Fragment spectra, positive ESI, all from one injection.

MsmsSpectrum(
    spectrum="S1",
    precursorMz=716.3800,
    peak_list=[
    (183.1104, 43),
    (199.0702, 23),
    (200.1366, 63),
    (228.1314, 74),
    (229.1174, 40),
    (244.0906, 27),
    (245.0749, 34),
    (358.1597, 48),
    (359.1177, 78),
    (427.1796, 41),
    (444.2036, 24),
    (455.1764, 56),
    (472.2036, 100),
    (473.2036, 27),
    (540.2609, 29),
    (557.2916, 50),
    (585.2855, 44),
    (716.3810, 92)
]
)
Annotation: C31H54N7O12+; most likely C31H53N7O12 as [M+H]+. No structure assigned. Eluted at 3.7 min.
Assigned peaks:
- 716.3810 C31H54N7O12+ precursor
- 472.2036 C19H30N5O9+
- 455.1764 C19H27N4O9+
- 228.1314 C10H18N3O3+
- 200.1366 C9H18N3O2+
- 183.1104 C9H15N2O2+

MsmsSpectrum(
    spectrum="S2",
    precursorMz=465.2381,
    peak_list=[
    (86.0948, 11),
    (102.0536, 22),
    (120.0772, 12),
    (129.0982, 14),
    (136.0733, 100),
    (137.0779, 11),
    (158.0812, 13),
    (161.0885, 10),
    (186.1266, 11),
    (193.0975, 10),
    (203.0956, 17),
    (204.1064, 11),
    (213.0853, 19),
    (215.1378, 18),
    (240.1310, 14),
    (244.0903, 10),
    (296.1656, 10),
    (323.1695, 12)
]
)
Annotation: By mass alone: 102.0536 C4H8NO2+, 86.0948 C5H12N+. Eluted at 3.7 min.

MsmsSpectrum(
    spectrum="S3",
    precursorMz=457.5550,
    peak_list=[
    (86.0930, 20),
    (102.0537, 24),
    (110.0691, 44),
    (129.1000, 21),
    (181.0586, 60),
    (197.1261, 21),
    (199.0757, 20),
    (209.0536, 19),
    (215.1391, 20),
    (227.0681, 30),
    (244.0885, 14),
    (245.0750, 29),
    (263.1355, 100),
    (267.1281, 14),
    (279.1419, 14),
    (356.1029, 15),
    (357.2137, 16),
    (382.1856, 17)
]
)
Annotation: By mass alone: 102.0537 C4H8NO2+. Eluted at 3.6 min.

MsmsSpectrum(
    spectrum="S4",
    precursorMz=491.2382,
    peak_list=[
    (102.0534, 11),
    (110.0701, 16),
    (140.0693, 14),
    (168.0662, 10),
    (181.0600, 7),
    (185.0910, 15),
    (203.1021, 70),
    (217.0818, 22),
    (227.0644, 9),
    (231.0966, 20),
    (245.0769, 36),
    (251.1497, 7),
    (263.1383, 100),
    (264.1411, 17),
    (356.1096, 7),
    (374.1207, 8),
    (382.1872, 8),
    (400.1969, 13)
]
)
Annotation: By mass alone: 102.0534 C4H8NO2+. Eluted at 3.6 min.

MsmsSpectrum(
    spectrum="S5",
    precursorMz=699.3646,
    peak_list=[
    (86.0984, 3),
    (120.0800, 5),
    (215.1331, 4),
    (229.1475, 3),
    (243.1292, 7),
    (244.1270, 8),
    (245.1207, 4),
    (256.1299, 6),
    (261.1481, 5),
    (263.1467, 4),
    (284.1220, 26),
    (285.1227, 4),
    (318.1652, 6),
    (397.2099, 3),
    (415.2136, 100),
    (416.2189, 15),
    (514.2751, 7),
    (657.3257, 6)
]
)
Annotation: Candidate ion formulas, none certain: C41H49F2N4O4+ (97% of fragment height). Eluted at 3.7 min.

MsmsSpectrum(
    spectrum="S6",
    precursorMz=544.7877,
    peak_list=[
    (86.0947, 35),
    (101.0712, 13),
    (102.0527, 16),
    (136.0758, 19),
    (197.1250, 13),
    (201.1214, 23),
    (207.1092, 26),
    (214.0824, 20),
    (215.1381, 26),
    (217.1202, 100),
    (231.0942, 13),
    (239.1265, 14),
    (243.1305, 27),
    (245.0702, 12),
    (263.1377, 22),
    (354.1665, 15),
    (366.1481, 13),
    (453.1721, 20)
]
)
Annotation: By mass alone: 102.0527 C4H8NO2+, 101.0712 C4H9N2O+, 86.0947 C5H12N+. Eluted at 3.4 min.

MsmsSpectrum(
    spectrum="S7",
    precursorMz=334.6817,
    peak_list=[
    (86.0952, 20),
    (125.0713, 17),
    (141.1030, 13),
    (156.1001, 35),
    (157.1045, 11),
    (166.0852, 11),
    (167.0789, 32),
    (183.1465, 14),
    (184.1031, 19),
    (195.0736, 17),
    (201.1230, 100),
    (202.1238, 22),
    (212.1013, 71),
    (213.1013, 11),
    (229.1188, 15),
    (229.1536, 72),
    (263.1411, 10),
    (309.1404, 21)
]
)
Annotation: By mass alone: 125.0713 C6H9N2O+, 86.0952 C5H12N+. Eluted at 3.5 min.

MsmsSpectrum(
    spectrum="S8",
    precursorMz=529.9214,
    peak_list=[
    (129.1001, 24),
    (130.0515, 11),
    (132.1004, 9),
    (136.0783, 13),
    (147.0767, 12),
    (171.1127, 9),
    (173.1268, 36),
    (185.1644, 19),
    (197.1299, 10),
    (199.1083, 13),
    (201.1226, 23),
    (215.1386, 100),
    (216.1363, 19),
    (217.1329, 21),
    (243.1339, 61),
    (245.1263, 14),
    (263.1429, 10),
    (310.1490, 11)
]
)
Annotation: No annotation. Eluted at 3.5 min.

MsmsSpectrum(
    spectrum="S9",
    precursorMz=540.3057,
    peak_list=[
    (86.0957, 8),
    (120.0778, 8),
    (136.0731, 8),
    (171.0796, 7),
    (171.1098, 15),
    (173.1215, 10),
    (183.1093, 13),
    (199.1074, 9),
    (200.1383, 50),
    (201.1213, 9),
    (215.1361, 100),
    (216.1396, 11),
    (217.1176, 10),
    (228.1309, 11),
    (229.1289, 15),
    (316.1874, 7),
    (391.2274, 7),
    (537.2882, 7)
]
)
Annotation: By mass alone: 86.0957 C5H12N+. Eluted at 3.7 min.

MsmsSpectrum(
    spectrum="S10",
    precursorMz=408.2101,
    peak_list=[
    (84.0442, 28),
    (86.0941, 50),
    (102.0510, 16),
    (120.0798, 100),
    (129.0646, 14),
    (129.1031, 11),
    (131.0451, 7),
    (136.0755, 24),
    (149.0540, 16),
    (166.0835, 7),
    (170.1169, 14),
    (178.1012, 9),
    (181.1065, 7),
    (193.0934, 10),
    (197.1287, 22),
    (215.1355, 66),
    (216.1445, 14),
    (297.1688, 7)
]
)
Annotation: Tentatively Glu-Ile-Phe, CCC(C)C(NC(=O)C(N)CCC(=O)O)C(=O)NC(Cc1ccccc1)C(=O)O or a related isomer (C20H29N3O6, [M+H]+). Eluted at 3.7 min.
Assigned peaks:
- 297.1688 C16H25O5+
- 215.1355 C10H19N2O3+
- 181.1065 C7H17O5+
- 170.1169 C9H16NO2+
- 166.0835 C9H12NO2+
- 149.0540 C4H9N2O4+
- 136.0755 C8H10NO+
- 131.0451 C4H7N2O3+
- 129.0646 C5H9N2O2+
- 120.0798 C8H10N+
- 86.0941 C5H12N+
- 84.0442 C4H6NO+
Structure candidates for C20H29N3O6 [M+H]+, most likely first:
- Glu-Leu-Phe, CC(C)CC(NC(=O)C(N)CCC(=O)O)C(=O)NC(Cc1ccccc1)C(=O)O: 30%
- Glu-Ile-Phe, CCC(C)C(NC(=O)C(N)CCC(=O)O)C(=O)NC(Cc1ccccc1)C(=O)O: 28%
- other: 42%

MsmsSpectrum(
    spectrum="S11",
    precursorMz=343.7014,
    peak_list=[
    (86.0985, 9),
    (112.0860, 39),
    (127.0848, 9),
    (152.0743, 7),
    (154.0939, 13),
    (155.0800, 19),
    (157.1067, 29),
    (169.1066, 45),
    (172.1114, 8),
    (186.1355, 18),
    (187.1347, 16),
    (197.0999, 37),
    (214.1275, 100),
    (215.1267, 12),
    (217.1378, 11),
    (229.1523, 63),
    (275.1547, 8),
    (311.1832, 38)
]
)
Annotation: Not annotated. Eluted at 3.7 min.

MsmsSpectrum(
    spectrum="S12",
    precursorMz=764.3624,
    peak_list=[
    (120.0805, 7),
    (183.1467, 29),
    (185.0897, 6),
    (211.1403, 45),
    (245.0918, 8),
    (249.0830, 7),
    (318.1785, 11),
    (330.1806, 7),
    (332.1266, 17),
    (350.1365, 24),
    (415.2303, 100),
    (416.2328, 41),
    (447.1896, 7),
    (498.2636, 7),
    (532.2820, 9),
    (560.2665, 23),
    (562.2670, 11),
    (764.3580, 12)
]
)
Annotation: Ion formula probably C35H54N7O10S+. Eluted at 3.8 min.
Assigned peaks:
- 764.3580 C35H54N7O10S+ precursor
- 185.0897 C8H13N2O3+
- 183.1467 C10H19N2O+
- 120.0805 C8H10N+
Structure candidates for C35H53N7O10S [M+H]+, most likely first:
- CC(C)CC(NC(=O)C1CCCN1C(=O)C(CCS(C)=O)NC(=O)C(NC(=O)C(N)C(C)O)C(C)O)C(=O)NC(Cc1c[nH]c2ccccc12)C(=O)O (in silico): 11%
- CCC(C)C(NC(=O)C1CCCN1C(=O)C(CCS(C)=O)NC(=O)C(NC(=O)C(N)C(C)O)C(C)O)C(=O)NC(Cc1c[nH]c2ccccc12)C(=O)O (in silico): 4%
- other: 85%

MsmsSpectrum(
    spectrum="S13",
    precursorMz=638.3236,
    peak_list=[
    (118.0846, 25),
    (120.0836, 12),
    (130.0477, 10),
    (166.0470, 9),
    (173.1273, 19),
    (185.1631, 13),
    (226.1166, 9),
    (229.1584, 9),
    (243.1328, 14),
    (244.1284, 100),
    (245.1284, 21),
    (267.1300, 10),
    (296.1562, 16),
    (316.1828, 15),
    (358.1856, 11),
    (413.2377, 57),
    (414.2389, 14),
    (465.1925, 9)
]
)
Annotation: By mass alone: 118.0846 C5H12NO2+. Eluted at 3.4 min.

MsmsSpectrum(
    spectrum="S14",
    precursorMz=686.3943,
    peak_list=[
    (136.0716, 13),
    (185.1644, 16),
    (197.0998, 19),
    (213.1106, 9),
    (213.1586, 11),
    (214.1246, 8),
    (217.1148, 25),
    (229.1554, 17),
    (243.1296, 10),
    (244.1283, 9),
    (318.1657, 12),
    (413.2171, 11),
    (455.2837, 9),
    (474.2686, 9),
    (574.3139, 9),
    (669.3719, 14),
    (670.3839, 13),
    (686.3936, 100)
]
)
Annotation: Ion formula probably C33H52N9O7+. The call may need more than this one scan. Eluted at 3.7 min.
Assigned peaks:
- 686.3936 C33H52N9O7+ precursor
- 669.3719 C33H49N8O7+ loss of NH3
- 413.2171 C22H29N4O4+
- 229.1554 C16H21O+
- 213.1586 C11H21N2O2+
- 185.1644 C10H21N2O+
Structure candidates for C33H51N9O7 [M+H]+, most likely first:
- CCC(C)C(NC(=O)C1CCCN1C(=O)C(Cc1ccccc1)NC(=O)C1CCCN1C(=O)CNC(=O)C(N)CCCNC(=N)N)C(=O)O: 31%
- other: 69%

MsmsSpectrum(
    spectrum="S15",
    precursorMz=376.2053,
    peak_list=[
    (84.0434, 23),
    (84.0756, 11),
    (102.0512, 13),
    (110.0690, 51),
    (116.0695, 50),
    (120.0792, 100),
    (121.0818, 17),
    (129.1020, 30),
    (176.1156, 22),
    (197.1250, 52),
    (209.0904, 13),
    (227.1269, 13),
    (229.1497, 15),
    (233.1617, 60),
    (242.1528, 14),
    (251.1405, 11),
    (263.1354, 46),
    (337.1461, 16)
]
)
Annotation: By mass alone: 116.0695 C5H10NO2+. Eluted at 3.4 min.

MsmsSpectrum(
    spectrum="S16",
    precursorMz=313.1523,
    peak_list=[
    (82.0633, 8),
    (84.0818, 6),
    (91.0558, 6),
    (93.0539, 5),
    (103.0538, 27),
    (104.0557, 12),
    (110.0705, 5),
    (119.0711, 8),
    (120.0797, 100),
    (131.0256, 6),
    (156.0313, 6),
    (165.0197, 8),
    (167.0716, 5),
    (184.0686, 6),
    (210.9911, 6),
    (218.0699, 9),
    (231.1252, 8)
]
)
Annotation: Likely Phe-Phe, NC(Cc1ccccc1)C(=O)NC(Cc1ccccc1)C(=O)O or a close isomer (C18H20N2O3, [M+H]+). Eluted at 3.6 min.
Assigned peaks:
- 120.0797 C8H10N+
- 103.0538 C8H7+
- 93.0539 C3H9O3+
- 82.0633 C5H8N+
Structure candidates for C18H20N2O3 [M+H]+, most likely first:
- Phe-Phe, NC(Cc1ccccc1)C(=O)NC(Cc1ccccc1)C(=O)O: 88%
- other: 12%

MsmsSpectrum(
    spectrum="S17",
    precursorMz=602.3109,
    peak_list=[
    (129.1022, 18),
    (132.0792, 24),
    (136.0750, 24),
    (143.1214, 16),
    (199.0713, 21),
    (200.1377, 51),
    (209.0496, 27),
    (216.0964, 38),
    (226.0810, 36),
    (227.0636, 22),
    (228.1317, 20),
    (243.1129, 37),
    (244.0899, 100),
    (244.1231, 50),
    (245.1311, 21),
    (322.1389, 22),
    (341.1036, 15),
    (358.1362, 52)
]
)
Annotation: Ion formula probably C25H44N7O10+. This scan alone may not settle the call. Eluted at 3.4 min.
Assigned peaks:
- 358.1362 C13H20N5O7+
- 244.1231 C5H18N5O6+
- 228.1317 C10H18N3O3+
- 209.0496 C4H9N4O6+
- 200.1377 C9H18N3O2+
- 136.0750 C8H10NO+
- 132.0792 C9H10N+
- 129.1022 C6H13N2O+

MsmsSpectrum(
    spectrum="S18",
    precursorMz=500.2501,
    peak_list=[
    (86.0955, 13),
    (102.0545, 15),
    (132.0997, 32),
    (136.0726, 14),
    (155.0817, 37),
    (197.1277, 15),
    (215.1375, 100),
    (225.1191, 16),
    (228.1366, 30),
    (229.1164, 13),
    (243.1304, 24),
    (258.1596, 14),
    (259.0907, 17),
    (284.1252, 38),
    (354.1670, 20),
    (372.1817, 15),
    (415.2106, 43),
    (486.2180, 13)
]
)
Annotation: By mass alone: 102.0545 C4H8NO2+, 86.0955 C5H12N+. Eluted at 3.7 min.

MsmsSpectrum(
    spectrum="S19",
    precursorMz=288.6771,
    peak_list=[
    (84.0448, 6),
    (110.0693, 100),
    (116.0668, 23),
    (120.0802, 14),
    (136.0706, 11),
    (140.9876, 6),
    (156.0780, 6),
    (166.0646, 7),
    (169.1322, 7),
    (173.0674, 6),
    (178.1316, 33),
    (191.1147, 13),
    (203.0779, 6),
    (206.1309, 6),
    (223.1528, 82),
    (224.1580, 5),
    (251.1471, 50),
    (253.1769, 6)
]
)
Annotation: By mass alone: 84.0448 C4H6NO+. Eluted at 3.5 min.

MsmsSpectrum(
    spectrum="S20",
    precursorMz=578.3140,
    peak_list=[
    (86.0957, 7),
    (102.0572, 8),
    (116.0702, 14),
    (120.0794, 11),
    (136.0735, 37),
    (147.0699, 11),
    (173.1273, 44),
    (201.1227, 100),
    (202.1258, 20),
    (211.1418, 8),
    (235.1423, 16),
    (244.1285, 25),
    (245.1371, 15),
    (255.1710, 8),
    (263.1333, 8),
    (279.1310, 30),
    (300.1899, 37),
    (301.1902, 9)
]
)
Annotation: C28H44N5O8+; most likely C28H43N5O8 as [M+H]+. No structure assigned. This scan alone may not settle the call. Eluted at 3.5 min.
Assigned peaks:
- 279.1310 C14H19N2O4+
- 263.1333 C9H19N4O5+
- 255.1710 C18H23O+
- 235.1423 C13H19N2O2+
- 211.1418 C11H19N2O2+
- 201.1227 C9H17N2O3+
- 173.1273 C8H17N2O2+
- 136.0735 C8H10NO+
- 120.0794 C8H10N+
- 116.0702 C5H10NO2+
- 86.0957 C5H12N+

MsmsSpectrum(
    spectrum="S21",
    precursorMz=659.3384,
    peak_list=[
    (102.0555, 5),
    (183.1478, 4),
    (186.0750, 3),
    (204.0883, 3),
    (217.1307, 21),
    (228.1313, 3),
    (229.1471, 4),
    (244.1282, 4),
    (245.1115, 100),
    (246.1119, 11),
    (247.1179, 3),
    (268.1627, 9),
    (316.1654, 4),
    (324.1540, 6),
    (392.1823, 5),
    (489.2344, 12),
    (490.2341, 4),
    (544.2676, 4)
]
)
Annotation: Likely CC(NC(=O)C(N)C(C)C)C(=O)N1CCCC1C(=O)NC(Cc1ccccc1)C(=O)N1CCCC1C(=O)NC(CCC(=O)O)C(=O)O or a close isomer (C32H46N6O9, [M+H]+). Eluted at 3.5 min.
Assigned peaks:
- 544.2676 C27H38N5O7+
- 268.1627 C13H22N3O3+
- 217.1307 C13H17N2O+
- 102.0555 C4H8NO2+
Structure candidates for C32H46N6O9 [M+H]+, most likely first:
- CC(NC(=O)C(N)C(C)C)C(=O)N1CCCC1C(=O)NC(Cc1ccccc1)C(=O)N1CCCC1C(=O)NC(CCC(=O)O)C(=O)O: 75%
- other: 25%

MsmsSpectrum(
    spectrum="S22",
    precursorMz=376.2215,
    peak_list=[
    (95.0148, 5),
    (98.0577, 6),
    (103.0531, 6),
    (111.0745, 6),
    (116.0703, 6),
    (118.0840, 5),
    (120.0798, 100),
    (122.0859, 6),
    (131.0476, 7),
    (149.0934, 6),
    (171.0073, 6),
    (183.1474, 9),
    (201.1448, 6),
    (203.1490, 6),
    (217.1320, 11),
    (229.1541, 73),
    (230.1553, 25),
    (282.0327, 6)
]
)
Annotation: Ion formula probably C20H30N3O4+. Eluted at 3.7 min.
Assigned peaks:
- 229.1541 C11H21N2O3+
- 217.1320 C13H17N2O+
- 183.1474 C10H19N2O+
- 131.0476 C9H7O+
- 120.0798 C8H10N+
- 118.0840 C5H12NO2+
- 116.0703 C5H10NO2+
- 103.0531 C8H7+
- 98.0577 C5H8NO+
Structure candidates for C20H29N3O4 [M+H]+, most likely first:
- Phe-Pro-Ile, CCC(C)C(NC(=O)C1CCCN1C(=O)C(N)Cc1ccccc1)C(=O)O: 37%
- CC(C)C(NC(=O)C1CCN(C(=O)C(N)Cc2ccccc2)CC1)C(=O)O: 7%
- other: 56%

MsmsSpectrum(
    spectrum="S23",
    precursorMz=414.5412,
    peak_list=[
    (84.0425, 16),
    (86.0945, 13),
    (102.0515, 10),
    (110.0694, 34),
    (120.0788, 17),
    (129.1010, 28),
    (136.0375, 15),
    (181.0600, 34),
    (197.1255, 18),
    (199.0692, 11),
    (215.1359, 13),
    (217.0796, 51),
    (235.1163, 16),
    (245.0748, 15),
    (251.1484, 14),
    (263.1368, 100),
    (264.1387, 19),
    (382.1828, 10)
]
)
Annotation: By mass alone: 86.0945 C5H12N+. Eluted at 3.6 min.

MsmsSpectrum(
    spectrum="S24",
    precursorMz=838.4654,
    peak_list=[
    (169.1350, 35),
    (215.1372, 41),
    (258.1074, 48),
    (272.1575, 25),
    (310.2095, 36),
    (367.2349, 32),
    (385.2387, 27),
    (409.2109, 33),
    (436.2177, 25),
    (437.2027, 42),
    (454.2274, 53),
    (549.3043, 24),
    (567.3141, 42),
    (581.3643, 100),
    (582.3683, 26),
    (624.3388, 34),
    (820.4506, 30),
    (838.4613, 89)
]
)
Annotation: Tentatively CC(C)CC(NC(=O)C(NC(=O)C1CCCN1C(=O)C(CCC(=O)O)NC(=O)C(N)CCC(N)=O)C(C)C)C(=O)NCC(=O)N1CCCC1C(=O)NC(C(=O)O)C(C)C or a related isomer (C38H63N9O12, [M+H]+). Eluted at 3.6 min.
Assigned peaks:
- 838.4613 C38H64N9O12+ precursor
- 820.4506 C38H62N9O11+ loss of H2O
- 215.1372 C10H19N2O3+
Structure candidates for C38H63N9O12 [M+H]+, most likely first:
- CC(C)CC(NC(=O)C(NC(=O)C1CCCN1C(=O)C(CCC(=O)O)NC(=O)C(N)CCC(N)=O)C(C)C)C(=O)NCC(=O)N1CCCC1C(=O)NC(C(=O)O)C(C)C: 30%
- other: 70%

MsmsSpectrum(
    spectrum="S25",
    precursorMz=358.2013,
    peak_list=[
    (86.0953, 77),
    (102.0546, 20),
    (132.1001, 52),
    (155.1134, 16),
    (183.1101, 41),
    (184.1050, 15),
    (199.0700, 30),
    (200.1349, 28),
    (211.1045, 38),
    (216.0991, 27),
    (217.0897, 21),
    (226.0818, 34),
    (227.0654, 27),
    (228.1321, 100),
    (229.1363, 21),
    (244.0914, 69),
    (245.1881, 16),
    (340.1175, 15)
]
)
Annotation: By mass alone: 102.0546 C4H8NO2+, 86.0953 C5H12N+. Eluted at 3.7 min.

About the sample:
Organism: Mus musculus
MS platform: maXis
Preparation in this study: Fecal cultures exposed to bile acid conjugates, extracted, and analysed by LC-MS/MS on a Bruker maXis qTOF.
Run details: dose: 25 uM; method: LC-MS maXis; material: fecal culture; treatment: Leu-conjugated bile acid
Data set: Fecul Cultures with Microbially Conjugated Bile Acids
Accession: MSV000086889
